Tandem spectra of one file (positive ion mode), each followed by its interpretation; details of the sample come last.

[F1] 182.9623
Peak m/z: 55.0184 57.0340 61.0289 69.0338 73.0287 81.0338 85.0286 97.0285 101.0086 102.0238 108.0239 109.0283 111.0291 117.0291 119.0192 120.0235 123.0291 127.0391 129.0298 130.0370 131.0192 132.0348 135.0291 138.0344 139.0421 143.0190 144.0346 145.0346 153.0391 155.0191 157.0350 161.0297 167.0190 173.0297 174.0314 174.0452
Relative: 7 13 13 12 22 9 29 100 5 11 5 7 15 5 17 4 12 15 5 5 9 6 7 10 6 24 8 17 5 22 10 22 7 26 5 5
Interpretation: Unknown. Observed at 0.2 min.

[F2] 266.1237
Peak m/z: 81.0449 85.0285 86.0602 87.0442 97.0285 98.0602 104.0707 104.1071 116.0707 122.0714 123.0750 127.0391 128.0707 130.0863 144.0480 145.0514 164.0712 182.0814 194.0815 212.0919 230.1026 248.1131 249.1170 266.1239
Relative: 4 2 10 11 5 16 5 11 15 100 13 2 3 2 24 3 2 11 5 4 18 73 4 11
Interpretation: Ion formula C10H20NO7+; adduct and structure open. Likely class: Carboxylic acids and derivatives. Estimated probability 1.00. Observed at 0.3 min.
Peaks: 86.0602 C4H8NO+ | 87.0442 C4H7O2+ | 97.0285 C5H5O2+ | 98.0602 C5H8NO+ | 104.0707 C4H10NO2+ | 104.1071 C5H14NO+ | 116.0707 C5H10NO2+ | 182.0814 C9H12NO3+ loss of CH8O4 | 194.0815 C10H12NO3+ loss of H8O4 | 212.0919 C10H14NO4+ loss of 3 H2O | 230.1026 C10H16NO5+ loss of 2 H2O | 248.1131 C10H18NO6+ loss of H2O | 266.1239 precursor

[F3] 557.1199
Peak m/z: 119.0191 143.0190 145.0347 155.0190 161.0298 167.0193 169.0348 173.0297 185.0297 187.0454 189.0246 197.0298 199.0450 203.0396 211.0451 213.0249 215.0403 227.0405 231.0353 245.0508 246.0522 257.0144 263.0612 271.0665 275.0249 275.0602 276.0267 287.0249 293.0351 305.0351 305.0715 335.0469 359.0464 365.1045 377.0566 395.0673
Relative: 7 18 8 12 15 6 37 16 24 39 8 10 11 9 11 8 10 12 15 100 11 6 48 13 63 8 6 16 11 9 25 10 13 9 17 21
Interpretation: Mass differences fit C6H10O5 to 395.0673, C6H12O6 to 377.0566. Observed at 0.3 min.

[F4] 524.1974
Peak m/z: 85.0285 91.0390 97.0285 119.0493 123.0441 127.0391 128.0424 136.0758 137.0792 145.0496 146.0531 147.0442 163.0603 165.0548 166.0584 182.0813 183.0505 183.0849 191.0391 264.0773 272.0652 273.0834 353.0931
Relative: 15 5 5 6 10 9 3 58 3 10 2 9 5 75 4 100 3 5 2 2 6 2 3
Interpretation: By mass alone: 136.0758 C8H10NO+, 127.0391 C6H7O3+, 91.0390 C3H7O3+, 85.0285 C4H5O2+. Often a marker: 136.0758 (tyrosine immonium); isomers are possible. Observed at 0.4 min.

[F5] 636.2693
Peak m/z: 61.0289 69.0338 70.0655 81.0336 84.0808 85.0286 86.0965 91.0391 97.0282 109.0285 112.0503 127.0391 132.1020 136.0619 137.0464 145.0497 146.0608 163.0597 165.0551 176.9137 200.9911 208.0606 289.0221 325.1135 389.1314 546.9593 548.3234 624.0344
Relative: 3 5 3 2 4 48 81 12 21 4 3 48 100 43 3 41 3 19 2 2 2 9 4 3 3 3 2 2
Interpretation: By mass alone: 132.1020 C6H14NO2+, 127.0391 C6H7O3+, 91.0391 C3H7O3+, 86.0965 C5H12N+, 85.0286 C4H5O2+. Often a marker: 86.0965 (leucine or isoleucine immonium); isomers are possible. Observed at 0.4 min.

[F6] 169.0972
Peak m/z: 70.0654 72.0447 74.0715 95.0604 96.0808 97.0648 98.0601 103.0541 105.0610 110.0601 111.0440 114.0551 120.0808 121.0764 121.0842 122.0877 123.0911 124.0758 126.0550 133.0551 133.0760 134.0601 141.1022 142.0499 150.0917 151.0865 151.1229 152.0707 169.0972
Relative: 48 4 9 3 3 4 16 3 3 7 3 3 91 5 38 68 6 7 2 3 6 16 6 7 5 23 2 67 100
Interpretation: Ion C8H13N2O2+, likely [M+H]+ of C8H12N2O2; structure open. Observed at 0.5 min.

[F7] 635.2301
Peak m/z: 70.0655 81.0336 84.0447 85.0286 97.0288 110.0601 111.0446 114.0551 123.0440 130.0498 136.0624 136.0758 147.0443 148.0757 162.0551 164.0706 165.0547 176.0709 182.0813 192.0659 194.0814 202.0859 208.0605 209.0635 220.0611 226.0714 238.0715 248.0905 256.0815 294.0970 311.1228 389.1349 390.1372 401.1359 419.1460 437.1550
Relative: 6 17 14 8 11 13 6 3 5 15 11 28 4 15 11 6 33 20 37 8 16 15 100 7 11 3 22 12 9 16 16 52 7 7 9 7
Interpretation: Mass differences fit C12H20O10 to 311.1228. By mass alone: 136.0758 C8H10NO+, 130.0498 C5H8NO3+, 111.0446 C6H7O2+, 110.0601 C6H8NO+, 97.0288 C5H5O2+, 85.0286 C4H5O2+, 84.0447 C4H6NO+, 81.0336 C5H5O+, 70.0655 C4H8N+. Often a marker: 136.0758 (tyrosine immonium); isomers are possible. Observed at 0.5 min.

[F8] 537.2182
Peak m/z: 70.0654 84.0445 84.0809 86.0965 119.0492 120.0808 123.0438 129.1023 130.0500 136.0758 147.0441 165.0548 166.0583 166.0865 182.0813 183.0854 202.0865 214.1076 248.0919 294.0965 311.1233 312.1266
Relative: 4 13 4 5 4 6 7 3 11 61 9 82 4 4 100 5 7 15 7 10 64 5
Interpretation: By mass alone: 136.0758 C8H10NO+, 130.0500 C5H8NO3+, 120.0808 C8H10N+, 86.0965 C5H12N+, 84.0445 C4H6NO+. Often a marker: 136.0758 (tyrosine immonium); isomers are possible. Observed at 0.5 min.

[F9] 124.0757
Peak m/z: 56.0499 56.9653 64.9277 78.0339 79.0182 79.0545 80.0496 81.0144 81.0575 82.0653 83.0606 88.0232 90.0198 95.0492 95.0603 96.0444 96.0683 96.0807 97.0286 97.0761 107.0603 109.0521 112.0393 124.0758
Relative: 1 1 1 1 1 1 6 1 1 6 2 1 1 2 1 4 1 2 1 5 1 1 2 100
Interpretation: Ion C7H10NO+, likely [M+H]+ of C7H9NO; structure open. Estimated probability 0.75. Observed at 0.5 min.
Peaks: 56.0499 C3H6N+ loss of C4H4O | 78.0339 C5H4N+ loss of C2H6O | 79.0182 C5H3O+ loss of C2H7N | 79.0545 C6H7+ loss of CH3NO | 80.0496 C5H6N+ loss of C2H4O | 82.0653 C5H8N+ loss of C2H2O | 95.0492 C6H7O+ loss of CH3N | 96.0444 C5H6NO+ loss of C2H4 | 96.0807 C6H10N+ loss of CO | 109.0521 C6H7NO+• | 124.0758 precursor

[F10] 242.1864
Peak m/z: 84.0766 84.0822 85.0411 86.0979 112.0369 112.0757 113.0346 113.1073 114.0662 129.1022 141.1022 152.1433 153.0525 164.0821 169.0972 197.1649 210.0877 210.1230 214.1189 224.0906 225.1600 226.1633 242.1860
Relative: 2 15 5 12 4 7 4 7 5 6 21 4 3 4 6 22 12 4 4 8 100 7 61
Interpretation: Ion C12H24N3O2+, likely [M+H]+ of C12H23N3O2; structure open. Estimated probability 0.72. Observed at 0.6 min.
Chance of each structure for C12H23N3O2 [M+H]+: 3-(4-aminobutyl)-6-(2-methylpropyl)piperazine-2,5-dione, CC(C)CC1NC(=O)C(CCCCN)NC1=O, p=0.40 | 3-(4-aminobutyl)-6-[(2S)-butan-2-yl]piperazine-2,5-dione, CCC(C)C1NC(=O)C(CCCCN)NC1=O (in silico), p=0.10 | not listed, p=0.50
Peaks: 112.0757 C6H10NO+ | 113.1073 C6H13N2+ | 114.0662 C4H8N3O+ | 129.1022 C6H13N2O+ | 141.1022 C7H13N2O+ | 169.0972 C8H13N2O2+ loss of C4H11N | 197.1649 C11H21N2O+ loss of CH3NO | 225.1600 C12H21N2O2+ loss of NH3 | 242.1860 precursor

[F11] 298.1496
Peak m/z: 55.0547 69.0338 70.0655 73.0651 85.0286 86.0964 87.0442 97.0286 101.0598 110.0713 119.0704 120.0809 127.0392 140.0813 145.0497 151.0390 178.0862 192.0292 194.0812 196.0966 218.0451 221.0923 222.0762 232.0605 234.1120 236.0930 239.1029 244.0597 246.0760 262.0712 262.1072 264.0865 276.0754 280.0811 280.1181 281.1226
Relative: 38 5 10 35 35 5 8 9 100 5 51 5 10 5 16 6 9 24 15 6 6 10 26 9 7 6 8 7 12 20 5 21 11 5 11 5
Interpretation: By mass alone: 119.0704 C5H11O3+, 101.0598 C5H9O2+, 97.0286 C5H5O2+, 87.0442 C4H7O2+, 86.0964 C5H12N+, 85.0286 C4H5O2+, 73.0651 C4H9O+, 70.0655 C4H8N+, 55.0547 C4H7+. Formula candidates: C11H24NO8+ (61% of fragment height). Observed at 0.6 min.

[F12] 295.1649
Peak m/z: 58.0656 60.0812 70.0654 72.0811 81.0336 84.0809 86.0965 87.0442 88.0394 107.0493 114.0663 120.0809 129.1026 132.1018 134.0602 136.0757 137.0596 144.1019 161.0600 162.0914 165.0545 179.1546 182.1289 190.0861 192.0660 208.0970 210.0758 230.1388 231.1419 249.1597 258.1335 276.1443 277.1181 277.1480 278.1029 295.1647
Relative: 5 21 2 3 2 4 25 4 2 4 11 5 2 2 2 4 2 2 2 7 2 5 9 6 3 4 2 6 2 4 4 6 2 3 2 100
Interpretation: Ion formula probably C15H23N2O4+. Another ion of the same compound would help confirm this. Estimated probability 0.75. Observed at 0.6 min.
Peaks: 58.0656 C3H8N+ | 60.0812 C3H10N+ | 70.0654 C4H8N+ | 72.0811 C4H10N+ | 81.0336 C5H5O+ | 84.0809 C5H10N+ | 86.0965 C5H12N+ | 87.0442 C4H7O2+ | 88.0394 C3H6NO2+ | 107.0493 C7H7O+ | 120.0809 C8H10N+ | 129.1026 C6H13N2O+ | 132.1018 C6H14NO2+ | 134.0602 C8H8NO+ | 136.0757 C8H10NO+ | 137.0596 C8H9O2+ | 144.1019 C7H14NO2+ | 161.0600 C10H9O2+ | 162.0914 C10H12NO+ | 165.0545 C9H9O3+ | 179.1546 C11H19N2+ | 190.0861 C11H12NO2+ | 192.0660 C10H10NO3+ | 208.0970 C11H14NO3+ loss of C4H9NO | 210.0758 C10H12NO4+ loss of C5H11N | 230.1388 C11H20NO4+ loss of C4H3N | 249.1597 C14H21N2O2+ loss of CH2O2 | 295.1647 precursor

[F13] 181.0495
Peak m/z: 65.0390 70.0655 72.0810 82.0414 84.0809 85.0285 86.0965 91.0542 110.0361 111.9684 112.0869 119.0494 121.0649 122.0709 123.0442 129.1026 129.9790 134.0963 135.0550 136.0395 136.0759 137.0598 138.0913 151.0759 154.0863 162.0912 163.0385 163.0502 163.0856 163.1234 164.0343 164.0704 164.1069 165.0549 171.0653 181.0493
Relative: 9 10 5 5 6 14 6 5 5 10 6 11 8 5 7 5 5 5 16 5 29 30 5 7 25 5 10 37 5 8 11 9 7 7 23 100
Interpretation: Mass differences fit H2O to 163.0385, CO2 to 137.0598. By mass alone: 123.0442 C7H7O2+, 121.0649 C8H9O+, 91.0542 C7H7+, 85.0285 C4H5O2+, 65.0390 C5H5+. Observed at 0.6 min.

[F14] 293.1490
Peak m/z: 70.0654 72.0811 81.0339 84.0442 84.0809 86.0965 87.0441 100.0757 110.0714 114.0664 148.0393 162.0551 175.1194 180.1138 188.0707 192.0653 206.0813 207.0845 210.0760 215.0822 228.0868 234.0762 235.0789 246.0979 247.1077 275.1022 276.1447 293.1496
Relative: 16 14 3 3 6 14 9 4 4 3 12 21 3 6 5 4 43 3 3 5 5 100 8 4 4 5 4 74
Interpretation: Ion formula probably C15H21N2O4+. This spectrum alone may not be enough to confirm it. Estimated probability 0.53. Observed at 0.7 min.
Peaks: 70.0654 C4H8N+ | 72.0811 C4H10N+ | 84.0809 C5H10N+ | 86.0965 C5H12N+ | 87.0441 C4H7O2+ | 148.0393 C8H6NO2+ | 162.0551 C9H8NO2+ | 188.0707 C11H10NO2+ | 192.0653 C10H10NO3+ | 206.0813 C11H12NO3+ loss of C4H9NO | 215.0822 C12H11N2O2+ loss of C3H10O2 | 234.0762 C12H12NO4+ loss of C3H9N | 247.1077 C13H15N2O3+ loss of C2H6O | 293.1496 precursor

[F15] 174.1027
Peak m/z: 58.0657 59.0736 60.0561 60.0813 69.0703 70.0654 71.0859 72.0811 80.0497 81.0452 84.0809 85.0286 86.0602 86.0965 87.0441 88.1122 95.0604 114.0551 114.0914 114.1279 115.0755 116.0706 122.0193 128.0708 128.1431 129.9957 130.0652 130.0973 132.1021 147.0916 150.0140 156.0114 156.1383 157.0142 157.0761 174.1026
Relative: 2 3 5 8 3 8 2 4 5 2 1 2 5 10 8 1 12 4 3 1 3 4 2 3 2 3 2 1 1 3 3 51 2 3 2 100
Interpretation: Ion formula probably C10H12N3+. Observed at 0.7 min.

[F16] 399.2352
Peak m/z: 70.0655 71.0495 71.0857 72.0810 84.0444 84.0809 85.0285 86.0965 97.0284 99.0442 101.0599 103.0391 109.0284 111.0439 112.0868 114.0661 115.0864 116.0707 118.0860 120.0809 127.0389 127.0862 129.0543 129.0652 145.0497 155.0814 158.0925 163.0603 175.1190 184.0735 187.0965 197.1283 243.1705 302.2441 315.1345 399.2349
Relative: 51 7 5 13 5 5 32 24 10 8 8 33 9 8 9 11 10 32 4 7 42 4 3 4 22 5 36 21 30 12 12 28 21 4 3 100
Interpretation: Ion formula probably C17H31N6O5+. Estimated probability 0.70. Observed at 0.7 min.
Chance of each structure for C17H30N6O5 [M+H]+: CC(C)CC(NC(=O)C1CCC(=O)N1)C(=O)NC(CCCN=C(N)N)C(=O)O, p=0.10 | Pyroglutamylisoleucylarginine, CCC(C)C(NC(=O)C1CCC(=O)N1)C(=O)NC(CCCN=C(N)N)C(=O)O, p=0.04 | not listed, p=0.86
Peaks: 70.0655 C4H8N+ | 71.0495 C4H7O+ | 71.0857 C5H11+ | 72.0810 C4H10N+ | 84.0444 C4H6NO+ | 84.0809 C5H10N+ | 85.0285 C4H5O2+ | 86.0965 C5H12N+ | 97.0284 C5H5O2+ | 99.0442 C5H7O2+ | 101.0599 C5H9O2+ | 103.0391 C4H7O3+ | 109.0284 C6H5O2+ | 111.0439 C6H7O2+ | 112.0868 C5H10N3+ | 114.0661 C4H8N3O+ | 115.0864 C5H11N2O+ | 116.0707 C5H10NO2+ | 118.0860 C5H12NO2+ | 120.0809 C8H10N+ | 127.0389 C6H7O3+ | 127.0862 C6H11N2O+ | 129.0543 C6H9O3+ | 129.0652 C5H9N2O2+ | 145.0497 C6H9O4+ | 155.0814 C7H11N2O2+ | 158.0925 C6H12N3O2+ | 163.0603 C6H11O5+ | 175.1190 C6H15N4O2+ | 187.0965 C9H15O4+ | 197.1283 C10H17N2O2+ | 243.1705 C12H23N2O3+ | 399.2349 precursor
